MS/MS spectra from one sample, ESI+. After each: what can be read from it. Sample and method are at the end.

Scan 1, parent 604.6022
[88.1126,32] C5H14N+
[214.2542,20] C14H32N+
[236.2410,56]
[250.2504,29]
[252.2655,24]
[264.2683,351] C18H34N+
[340.3527,17]
[546.5668,29] C37H72NO+ (C3H6O lost)
[550.6204,57]
[587.4243,15]
[587.5681,37]
[602.5655,30]
[602.6763,15]
[604.6030,999] precursor
What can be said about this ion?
Ion formula probably C40H78NO2+. This ion alone may not settle the call. Estimated probability 0.87. Retention time: 8.5 min.

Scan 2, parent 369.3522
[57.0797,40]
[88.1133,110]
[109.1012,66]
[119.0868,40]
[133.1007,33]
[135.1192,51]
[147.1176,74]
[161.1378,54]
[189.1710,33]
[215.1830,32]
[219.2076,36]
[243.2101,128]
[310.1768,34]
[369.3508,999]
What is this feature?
Composition C27H45+; not identified further. Retention time: 8.5 min.

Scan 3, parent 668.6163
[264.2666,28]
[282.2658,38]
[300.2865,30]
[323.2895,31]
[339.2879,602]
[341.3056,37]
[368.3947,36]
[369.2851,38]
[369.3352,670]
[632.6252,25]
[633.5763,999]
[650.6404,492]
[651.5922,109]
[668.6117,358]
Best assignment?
Composition C41H82NO5+; not identified further. Retention time: 8.5 min.

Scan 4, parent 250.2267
[59.0636,44]
[88.1121,37] C5H14N+
[100.1110,31] C6H14N+
[108.0811,34] C7H10N+
[123.0796,70]
[124.0875,410] C6H10N3+
[125.1110,104]
[166.1332,513] C9H16N3+ (C6H12 lost)
[167.1531,58]
[204.1685,50]
[208.1151,50]
[208.1823,623] C12H22N3+ (C3H6 lost)
[215.1257,32]
[250.2284,999] precursor
Annotation?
C15H28N3+; most likely C15H27N3 as [M+H]+. No structure assigned. Estimated probability 0.84. Retention time: 8.6 min.

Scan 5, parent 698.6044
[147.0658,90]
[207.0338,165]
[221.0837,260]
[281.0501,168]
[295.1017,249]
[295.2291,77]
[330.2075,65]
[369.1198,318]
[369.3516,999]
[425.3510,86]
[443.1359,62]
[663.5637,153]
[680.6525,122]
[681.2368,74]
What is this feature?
Ion formula probably C45H80NO4+. A better scan would help confirm this. Retention time: 8.6 min.

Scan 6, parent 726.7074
[59.0626,305]
[88.0805,48]
[88.1120,999]
[357.2045,67]
[551.5206,84]
[607.5627,70]
[621.6359,64] C45H81+
[666.5399,70]
[667.4661,147]
[668.6507,66]
[685.4443,227]
[691.6143,56]
[709.5571,45]
[724.3677,80]
Which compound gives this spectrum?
Ion formula probably C49H92NO2+. A better scan would help confirm this. Estimated probability 0.76. Retention time: 8.7 min.

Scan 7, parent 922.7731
[277.2148,13] C18H29O2+
[491.3731,39] C30H51O5+
[505.3856,15]
[577.5184,111] C37H69O4+
[589.4785,86]
[615.4936,112]
[631.4950,22]
[747.6097,110] C46H83O7+
[778.6041,18]
[837.6769,123] C50H93O9+ (C5H11N lost)
[853.7254,15]
[871.7355,81]
[887.7241,21]
[922.7667,999] precursor
Annotation?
Ion formula probably C55H104NO9+. Retention time: 8.7 min.

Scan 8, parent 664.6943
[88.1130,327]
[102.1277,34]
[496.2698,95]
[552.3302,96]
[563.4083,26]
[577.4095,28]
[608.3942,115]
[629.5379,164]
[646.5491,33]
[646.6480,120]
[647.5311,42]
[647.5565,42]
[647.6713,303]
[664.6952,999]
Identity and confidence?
Neutral losses: NH3 to 647.6713. Small ions: 102.1277 C6H16N+, 88.1130 C5H14N+. Retention time: 8.8 min.

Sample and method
Organism: Mus musculus
Genotype: db/db
Enos background: +/+
Health: diabetic
Material: plasma
Title: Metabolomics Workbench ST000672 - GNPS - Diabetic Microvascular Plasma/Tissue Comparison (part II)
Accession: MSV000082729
